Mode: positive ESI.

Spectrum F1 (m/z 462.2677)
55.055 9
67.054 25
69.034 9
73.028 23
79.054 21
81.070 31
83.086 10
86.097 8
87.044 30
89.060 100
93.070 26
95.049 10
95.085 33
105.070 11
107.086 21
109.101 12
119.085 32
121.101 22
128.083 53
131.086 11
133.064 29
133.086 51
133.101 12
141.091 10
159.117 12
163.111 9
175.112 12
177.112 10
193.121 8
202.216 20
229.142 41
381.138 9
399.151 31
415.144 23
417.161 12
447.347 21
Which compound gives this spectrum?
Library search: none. Candidate ion formulas, none certain: C22H40NO9+ 0.17. Small ions: 119.085 C9H11+, 95.085 C7H11+, 89.060 C4H9O2+. Observed at 273 s.

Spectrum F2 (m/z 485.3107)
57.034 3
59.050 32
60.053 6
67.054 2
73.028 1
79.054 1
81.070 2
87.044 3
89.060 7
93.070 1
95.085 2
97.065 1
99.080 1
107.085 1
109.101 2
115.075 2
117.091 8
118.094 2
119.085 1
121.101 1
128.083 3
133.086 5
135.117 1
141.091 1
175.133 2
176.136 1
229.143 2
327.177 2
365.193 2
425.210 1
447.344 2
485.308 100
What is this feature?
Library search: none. Candidate ion formulas, none certain: C26H45O8+ 0.60. Top candidate: [M+H]+ of C26H44O8. If C26H45O8+: peaks explained: 117.091 C6H13O2+, 59.050 C3H7O+. Observed at 274 s.

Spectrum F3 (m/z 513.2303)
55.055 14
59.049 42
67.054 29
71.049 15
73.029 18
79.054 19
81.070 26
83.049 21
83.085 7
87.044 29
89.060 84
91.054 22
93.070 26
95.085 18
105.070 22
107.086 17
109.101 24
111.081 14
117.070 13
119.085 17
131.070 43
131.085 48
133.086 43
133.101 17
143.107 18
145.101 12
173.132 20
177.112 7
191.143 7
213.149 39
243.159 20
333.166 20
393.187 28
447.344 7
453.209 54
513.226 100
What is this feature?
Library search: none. Candidate ion formulas, none certain: C23H38NaO11+ 0.31. Neutral losses: C2H4O2 to 453.209, C6H12O6 to 333.166. Small ions: 131.085 C10H11+, 131.070 C6H11O3+, 89.060 C4H9O2+. Observed at 275 s.

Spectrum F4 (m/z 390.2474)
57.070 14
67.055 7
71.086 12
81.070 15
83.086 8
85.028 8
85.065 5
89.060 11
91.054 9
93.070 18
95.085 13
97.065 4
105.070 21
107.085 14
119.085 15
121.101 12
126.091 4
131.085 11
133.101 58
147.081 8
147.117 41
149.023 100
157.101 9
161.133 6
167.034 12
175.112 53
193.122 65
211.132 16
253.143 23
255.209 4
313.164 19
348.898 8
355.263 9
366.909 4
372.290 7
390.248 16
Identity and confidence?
Best ion formula, uncertain: C19H36NO7+. This spectrum alone may not be enough to confirm it. Estimated probability 0.51. Observed at 276 s.

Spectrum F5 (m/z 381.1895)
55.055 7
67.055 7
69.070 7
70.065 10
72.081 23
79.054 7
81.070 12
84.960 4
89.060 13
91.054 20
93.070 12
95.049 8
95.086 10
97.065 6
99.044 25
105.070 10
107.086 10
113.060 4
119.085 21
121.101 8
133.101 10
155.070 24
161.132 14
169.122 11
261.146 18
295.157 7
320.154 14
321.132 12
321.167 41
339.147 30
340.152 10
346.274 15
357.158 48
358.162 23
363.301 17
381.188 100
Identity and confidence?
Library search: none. No formula scored well. Small ions: 155.070 C8H11O3+, 99.044 C5H7O2+, 72.081 C4H10N+. Observed at 277 s.

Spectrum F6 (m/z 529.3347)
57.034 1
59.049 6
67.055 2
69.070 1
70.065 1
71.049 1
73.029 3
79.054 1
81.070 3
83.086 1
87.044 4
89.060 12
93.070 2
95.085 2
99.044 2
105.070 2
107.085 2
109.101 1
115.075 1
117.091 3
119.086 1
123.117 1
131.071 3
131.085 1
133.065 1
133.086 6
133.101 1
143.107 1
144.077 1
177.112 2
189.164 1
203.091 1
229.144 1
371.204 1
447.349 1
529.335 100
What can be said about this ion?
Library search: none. Candidate ion formulas, none certain: C28H49O9+ 0.41. Small ions: 89.060 C4H9O2+, 87.044 C4H7O2+, 59.049 C3H7O+. Observed at 277 s.

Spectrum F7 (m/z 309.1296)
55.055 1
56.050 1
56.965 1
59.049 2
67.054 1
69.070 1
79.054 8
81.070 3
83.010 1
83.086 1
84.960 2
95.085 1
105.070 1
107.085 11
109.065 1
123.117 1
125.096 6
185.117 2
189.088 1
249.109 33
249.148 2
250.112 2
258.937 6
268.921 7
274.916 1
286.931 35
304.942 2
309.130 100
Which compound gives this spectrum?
Fragment formulas: 249.109 C12H18NaO4+, 107.085 C8H11+. Ion C14H22NaO6+, likely [M+Na]+ of C14H22O6; structure open. Estimated probability 0.77. Observed at 278 s.

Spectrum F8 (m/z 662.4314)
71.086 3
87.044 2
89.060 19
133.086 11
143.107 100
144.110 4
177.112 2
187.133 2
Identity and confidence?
Peaks explained: 143.107 C8H15O2+, 89.060 C4H9O2+. Likely CCCCCC(=O)OCCOCCOCCOCCOCCOCCOCCOCCOCCOCCOCCOCCO (C30H60O14, [M+NH4]+). Class: Fatty Acyls. Estimated probability 0.74. Observed at 278 s.
Candidates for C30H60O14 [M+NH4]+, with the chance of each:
  CCCCCC(=O)OCCOCCOCCOCCOCCOCCOCCOCCOCCOCCOCCOCCO, p=74%
  none of these, p=26%

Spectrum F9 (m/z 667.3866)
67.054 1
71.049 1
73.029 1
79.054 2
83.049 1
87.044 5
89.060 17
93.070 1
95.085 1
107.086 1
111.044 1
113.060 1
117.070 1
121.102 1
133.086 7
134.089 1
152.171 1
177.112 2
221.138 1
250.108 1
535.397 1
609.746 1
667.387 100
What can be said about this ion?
[M+Na]+ of C30H60O14; best candidate, uncertain: CCCCCC(=O)OCCOCCOCCOCCOCCOCCOCCOCCOCCOCCOCCOCCO. This ion alone may not settle the call. Estimated probability 0.53. Observed at 278 s.

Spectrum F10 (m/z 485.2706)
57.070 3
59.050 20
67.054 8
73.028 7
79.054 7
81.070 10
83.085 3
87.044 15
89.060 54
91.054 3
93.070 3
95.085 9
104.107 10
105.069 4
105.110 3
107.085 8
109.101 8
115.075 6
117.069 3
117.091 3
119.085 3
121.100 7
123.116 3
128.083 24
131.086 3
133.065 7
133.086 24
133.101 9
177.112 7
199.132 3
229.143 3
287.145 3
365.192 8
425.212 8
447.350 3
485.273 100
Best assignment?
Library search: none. Candidate ion formulas, none certain: C20H41N2O11+ 0.12. Small ions: 89.060 C4H9O2+, 87.044 C4H7O2+, 59.050 C3H7O+. Observed at 279 s.

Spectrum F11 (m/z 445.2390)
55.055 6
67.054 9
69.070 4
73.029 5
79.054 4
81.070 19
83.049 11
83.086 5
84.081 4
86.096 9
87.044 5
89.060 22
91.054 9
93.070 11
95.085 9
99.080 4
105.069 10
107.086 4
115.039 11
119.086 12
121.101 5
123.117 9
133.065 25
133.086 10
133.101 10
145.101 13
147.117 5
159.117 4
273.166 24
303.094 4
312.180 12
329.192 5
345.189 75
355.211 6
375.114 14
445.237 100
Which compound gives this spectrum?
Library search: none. No formula scored well. Small ions: 145.101 C11H13+, 89.060 C4H9O2+, 81.070 C6H9+. Observed at 279 s.

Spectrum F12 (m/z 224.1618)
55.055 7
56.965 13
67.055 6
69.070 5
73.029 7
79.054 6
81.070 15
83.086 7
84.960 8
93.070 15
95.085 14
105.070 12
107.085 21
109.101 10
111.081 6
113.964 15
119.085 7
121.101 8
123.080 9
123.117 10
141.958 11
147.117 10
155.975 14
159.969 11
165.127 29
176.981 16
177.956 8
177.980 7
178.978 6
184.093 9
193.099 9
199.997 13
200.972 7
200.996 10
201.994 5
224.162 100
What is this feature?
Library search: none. No formula scored well. Small ions: 83.086 C6H11+, 73.029 C3H5O2+, 55.055 C4H7+. Observed at 279 s.

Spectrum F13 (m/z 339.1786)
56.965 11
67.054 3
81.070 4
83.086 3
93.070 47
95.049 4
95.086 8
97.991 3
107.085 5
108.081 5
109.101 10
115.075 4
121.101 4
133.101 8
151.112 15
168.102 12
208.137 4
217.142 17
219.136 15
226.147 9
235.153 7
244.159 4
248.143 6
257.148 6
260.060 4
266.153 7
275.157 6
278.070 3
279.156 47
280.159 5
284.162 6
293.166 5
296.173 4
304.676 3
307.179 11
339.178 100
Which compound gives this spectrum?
Assigned ions: 279.156 C14H24NaO4+, 217.142 C11H21O4+, 93.070 C7H9+. Ion C16H28NaO6+, likely [M+Na]+ of C16H28O6; structure open. Estimated probability 0.86. Observed at 279 s.

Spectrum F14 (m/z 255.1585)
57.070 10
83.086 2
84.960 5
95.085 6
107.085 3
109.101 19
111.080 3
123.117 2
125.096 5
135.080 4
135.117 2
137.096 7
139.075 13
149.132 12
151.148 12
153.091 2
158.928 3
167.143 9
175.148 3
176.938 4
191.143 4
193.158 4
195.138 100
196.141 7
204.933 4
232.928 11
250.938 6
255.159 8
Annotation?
Ion C14H23O4+, likely [M+H]+ of C14H22O4; structure open. Estimated probability 0.90. Observed at 281 s.

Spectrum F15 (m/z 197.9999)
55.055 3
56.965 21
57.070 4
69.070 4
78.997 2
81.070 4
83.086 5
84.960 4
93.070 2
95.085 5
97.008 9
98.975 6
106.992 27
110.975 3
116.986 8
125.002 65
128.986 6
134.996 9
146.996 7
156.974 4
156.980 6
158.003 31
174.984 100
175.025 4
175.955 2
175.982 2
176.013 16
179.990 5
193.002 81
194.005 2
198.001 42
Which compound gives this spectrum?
Likely calcium adduct ion: CaC5H8N3OS+. Estimated probability 0.56. Observed at 281 s.

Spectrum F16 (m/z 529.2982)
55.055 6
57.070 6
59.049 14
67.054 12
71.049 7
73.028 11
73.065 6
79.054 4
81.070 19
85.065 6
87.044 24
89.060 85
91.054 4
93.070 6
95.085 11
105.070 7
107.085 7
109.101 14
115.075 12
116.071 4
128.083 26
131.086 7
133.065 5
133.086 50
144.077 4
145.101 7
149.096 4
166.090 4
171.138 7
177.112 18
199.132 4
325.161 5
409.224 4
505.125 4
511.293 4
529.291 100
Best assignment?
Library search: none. Candidate ion formulas, none certain: C27H45O10+ 0.28. Small ions: 89.060 C4H9O2+, 87.044 C4H7O2+, 81.070 C6H9+. Observed at 282 s.

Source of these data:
Source: Homo sapiens
Instrument: Q Exactive
Study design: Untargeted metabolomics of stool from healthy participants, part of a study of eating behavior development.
Run details: material: stool; clinical group: healthy; extract: ethanol-water (9:1); method: C18 RP-UHPLC, Q Exactive, positive mode
Project: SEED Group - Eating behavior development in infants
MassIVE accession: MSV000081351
